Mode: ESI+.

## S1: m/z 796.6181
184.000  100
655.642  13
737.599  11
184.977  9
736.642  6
Best ion formula, uncertain: C46H87NO7P+. Confidence 0.67. Elutes at 57.8 min.

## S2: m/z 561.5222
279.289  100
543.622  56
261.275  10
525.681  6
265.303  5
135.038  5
Best ion formula, uncertain: C37H69O3+. A better scan would help confirm this. Some main peaks are unassigned, so the spectrum may be mixed. Elutes at 57.7 min.

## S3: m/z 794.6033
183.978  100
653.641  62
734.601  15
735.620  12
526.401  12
Best ion formula, uncertain: C46H85NO7P+. A better scan would help confirm this. Elutes at 57.7 min.

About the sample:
Organism: Homo sapiens
MS platform: LTQ Orbitrap Velos
Run details: material: Calu-3 2B4 cells; treatment: mock infection; time: 18 hours; method: lipidomics, positive mode
Dataset: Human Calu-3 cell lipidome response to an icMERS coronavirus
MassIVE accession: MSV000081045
